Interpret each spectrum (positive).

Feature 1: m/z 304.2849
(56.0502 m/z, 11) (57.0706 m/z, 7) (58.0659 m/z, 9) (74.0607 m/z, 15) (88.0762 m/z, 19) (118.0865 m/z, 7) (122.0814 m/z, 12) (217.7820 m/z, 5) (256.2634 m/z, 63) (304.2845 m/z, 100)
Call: [M+H]+ of C17H37NO3; a weak lead is N,N-bis(2-hydroxyethyl)tridecan-1-amine oxide, CCCCCCCCCCCCC[N+]([O-])(CCO)CCO or something close to it. Estimated probability 0.56. It comes off at 4.6 min.
Assigned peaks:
- 56.0502 C3H6N+
- 57.0706 C4H9+
- 58.0659 C3H8N+
- 74.0607 C3H8NO+
- 88.0762 C4H10NO+
- 118.0865 C5H12NO2+ loss of C12H26O
- 122.0814 C4H12NO3+ loss of C13H26
- 256.2634 C16H34NO+ loss of CH4O2
- 304.2845 C17H38NO3+ precursor
Chance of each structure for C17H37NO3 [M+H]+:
- N,N-bis(2-hydroxyethyl)tridecan-1-amine oxide, CCCCCCCCCCCCC[N+]([O-])(CCO)CCO, p=56%
- other, p=44%

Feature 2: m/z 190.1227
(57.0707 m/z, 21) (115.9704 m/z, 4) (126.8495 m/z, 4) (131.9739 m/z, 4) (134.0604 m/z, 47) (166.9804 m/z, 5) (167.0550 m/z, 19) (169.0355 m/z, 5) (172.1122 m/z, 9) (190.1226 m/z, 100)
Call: Best ion formula, uncertain: C12H16NO+. This spectrum alone may not be enough to confirm it. Estimated probability 0.84. It comes off at 3.8 min.
Assigned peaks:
- 57.0707 C4H9+ loss of C8H7NO
- 134.0604 C8H8NO+ loss of C4H8
- 172.1122 C12H14N+ loss of H2O
- 190.1226 C12H16NO+ precursor

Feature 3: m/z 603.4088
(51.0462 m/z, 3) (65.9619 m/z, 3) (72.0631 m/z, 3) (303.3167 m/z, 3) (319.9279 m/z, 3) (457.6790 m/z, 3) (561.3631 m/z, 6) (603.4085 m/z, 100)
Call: Ion formula C30H60NaO10+; adduct and structure open. Another ion of the same compound would help confirm this. It comes off at 5.0 min.

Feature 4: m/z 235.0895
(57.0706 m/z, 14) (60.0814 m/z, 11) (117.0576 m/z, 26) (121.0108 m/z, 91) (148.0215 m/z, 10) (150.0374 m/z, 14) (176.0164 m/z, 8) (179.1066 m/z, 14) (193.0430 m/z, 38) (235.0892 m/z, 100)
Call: Formula candidates: C12H15N2OS+ (score 0.53, explains 68%). Top candidate: [M+H]+ of C12H14N2OS. Under C12H15N2OS+: assigned ions: 193.0430 C9H9N2OS+, 176.0164 C9H6NOS+, 150.0374 C8H8NS+, 148.0215 C8H6NS+, 121.0108 C7H5S+, 60.0814 C3H10N+, 57.0706 C4H9+. Mass differences fit C3H6 to 193.0430. It comes off at 3.7 min.

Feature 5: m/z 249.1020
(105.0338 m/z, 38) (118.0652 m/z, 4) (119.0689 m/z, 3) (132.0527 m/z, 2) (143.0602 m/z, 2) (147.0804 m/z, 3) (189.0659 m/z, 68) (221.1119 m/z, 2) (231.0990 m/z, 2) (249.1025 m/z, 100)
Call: Unknown. It comes off at 4.6 min.

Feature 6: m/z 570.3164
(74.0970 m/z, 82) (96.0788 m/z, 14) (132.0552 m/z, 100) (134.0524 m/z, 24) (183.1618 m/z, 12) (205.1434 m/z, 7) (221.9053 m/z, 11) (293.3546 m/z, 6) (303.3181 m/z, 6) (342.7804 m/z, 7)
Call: Formula candidates: C27H50NNaO8P+ (score 0.27, explains 61%). Low-mass fragments fit 74.0970 C4H12N+. It comes off at 3.9 min.

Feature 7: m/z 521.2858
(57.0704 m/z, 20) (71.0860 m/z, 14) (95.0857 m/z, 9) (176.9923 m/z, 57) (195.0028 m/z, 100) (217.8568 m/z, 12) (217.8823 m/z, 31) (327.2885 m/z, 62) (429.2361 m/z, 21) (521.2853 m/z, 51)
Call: A weak lead: LPG 17:0, C23H47O9P, [M+Na]+. Another ion of the same compound would help confirm this. Estimated probability 0.62. It comes off at 5.2 min.
Assigned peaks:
- 57.0704 C4H9+
- 71.0860 C5H11+
- 95.0857 C7H11+
- 176.9923 C3H7NaO5P+
- 195.0028 C3H9NaO6P+
- 521.2853 C23H47NaO9P+ precursor

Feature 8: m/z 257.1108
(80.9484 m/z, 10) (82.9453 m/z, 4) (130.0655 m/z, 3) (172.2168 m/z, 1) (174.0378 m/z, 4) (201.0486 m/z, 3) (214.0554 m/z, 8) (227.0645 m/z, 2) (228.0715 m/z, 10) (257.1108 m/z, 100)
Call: Mass differences fit C4H8 to 201.0486. Low-mass fragments fit 130.0655 C9H8N+. Possible markers: 130.0655 (indole methylene). It comes off at 4.8 min.

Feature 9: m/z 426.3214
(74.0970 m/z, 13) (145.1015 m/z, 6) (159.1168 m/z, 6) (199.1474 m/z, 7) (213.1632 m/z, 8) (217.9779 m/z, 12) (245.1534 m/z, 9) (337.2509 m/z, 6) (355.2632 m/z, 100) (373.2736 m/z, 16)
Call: Tentatively cholic acid, CC(CCC(=O)O)C1CCC2C3C(O)CC4CC(O)CCC4(C)C3CC(O)C12C (C24H40O5, [M+NH4]+). Class: Steroids and steroid derivatives. Estimated probability 0.60. It comes off at 4.0 min.
Assigned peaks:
- 145.1015 C11H13+
- 159.1168 C12H15+
- 355.2632 C24H35O2+ loss of H9NO3
- 373.2736 C24H37O3+ loss of 2 H2O + NH3
Chance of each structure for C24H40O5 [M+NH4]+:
- cholic acid, CC(CCC(=O)O)C1CCC2C3C(O)CC4CC(O)CCC4(C)C3CC(O)C12C, p=60%
- avicholic acid, CC(CCC(=O)O)C1C(O)CC2C3C(O)CC4CC(O)CCC4(C)C3CCC21C, p=4%
- other, p=36%

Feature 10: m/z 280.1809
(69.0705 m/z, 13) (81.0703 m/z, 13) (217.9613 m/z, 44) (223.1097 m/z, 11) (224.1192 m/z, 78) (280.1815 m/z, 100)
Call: C18H22N3+; most likely C18H21N3 as [M+H]+. No structure assigned. Estimated probability 0.90. It comes off at 5.1 min.
Assigned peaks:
- 69.0705 C5H9+
- 81.0703 C6H9+ loss of C12H13N3
- 224.1192 C14H14N3+ loss of C4H8
- 280.1815 C18H22N3+ precursor

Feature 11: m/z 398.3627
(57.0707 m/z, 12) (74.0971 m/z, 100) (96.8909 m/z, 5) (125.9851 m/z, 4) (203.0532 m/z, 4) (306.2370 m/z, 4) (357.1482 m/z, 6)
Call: Best ion formula, uncertain: C24H48NO3+. Estimated probability 0.87. It comes off at 5.0 min.
Assigned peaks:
- 57.0707 C4H9+
- 74.0971 C4H12N+
Chance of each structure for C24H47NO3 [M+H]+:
- 20-(butylamino)-20-oxoicosanoic acid, CCCCNC(=O)CCCCCCCCCCCCCCCCCCC(=O)O, p=20%
- other, p=80%

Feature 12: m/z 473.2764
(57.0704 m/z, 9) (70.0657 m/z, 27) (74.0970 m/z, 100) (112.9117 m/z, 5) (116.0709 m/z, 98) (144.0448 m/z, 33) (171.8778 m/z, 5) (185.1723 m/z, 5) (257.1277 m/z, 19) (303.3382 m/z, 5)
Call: Low-mass fragments fit 116.0709 C5H10NO2+, 74.0970 C4H12N+, 57.0704 C4H9+. It comes off at 3.6 min.

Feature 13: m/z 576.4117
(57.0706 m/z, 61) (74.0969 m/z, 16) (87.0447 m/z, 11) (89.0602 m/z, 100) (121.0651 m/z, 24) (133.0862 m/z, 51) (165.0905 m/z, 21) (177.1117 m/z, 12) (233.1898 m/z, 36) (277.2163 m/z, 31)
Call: Tentatively Anapoe-X-114, CC(C)(C)CC(C)(C)c1ccc(OCCOCCOCCOCCOCCOCCOCCOCCO)cc1 (C30H54O9, [M+NH4]+). Estimated probability 0.51. It comes off at 5.1 min.
Assigned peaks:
- 57.0706 C4H9+
- 87.0447 C4H7O2+
- 89.0602 C4H9O2+
- 121.0651 C8H9O+
- 133.0862 C6H13O3+
- 165.0905 C10H13O2+
- 177.1117 C8H17O4+
- 233.1898 C16H25O+
- 277.2163 C18H29O2+
Chance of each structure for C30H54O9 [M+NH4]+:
- Anapoe-X-114, CC(C)(C)CC(C)(C)c1ccc(OCCOCCOCCOCCOCCOCCOCCOCCO)cc1, p=51%
- CCCCCCCCc1ccc(OCCOCCOCCOCCOCCOCCOCCOCCO)cc1, p=11%
- other, p=38%

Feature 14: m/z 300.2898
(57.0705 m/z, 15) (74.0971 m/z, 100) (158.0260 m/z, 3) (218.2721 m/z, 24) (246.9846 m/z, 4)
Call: C18H38NO2+; most likely C18H37NO2 as [M+H]+. No structure assigned. Estimated probability 0.71. It comes off at 4.7 min.
Assigned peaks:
- 57.0705 C4H9+
- 74.0971 C4H12N+

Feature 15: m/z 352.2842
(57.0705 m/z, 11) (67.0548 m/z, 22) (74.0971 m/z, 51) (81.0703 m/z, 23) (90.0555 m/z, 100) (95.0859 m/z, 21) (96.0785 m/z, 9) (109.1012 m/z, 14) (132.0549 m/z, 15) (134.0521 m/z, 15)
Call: A weak lead: FA 18:2 amide of alanine, C21H37NO3, [M+H]+. Estimated probability 0.62. It comes off at 5.0 min.
Assigned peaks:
- 57.0705 C4H9+
- 67.0548 C5H7+
- 74.0971 C4H12N+
- 81.0703 C6H9+
- 90.0555 C3H8NO2+
- 95.0859 C7H11+
- 109.1012 C8H13+

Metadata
Source: Bacillus subtilis
This injection: treatment: untreated control
Project: ChemProp2-Xenobiotic Metabolism
Tags: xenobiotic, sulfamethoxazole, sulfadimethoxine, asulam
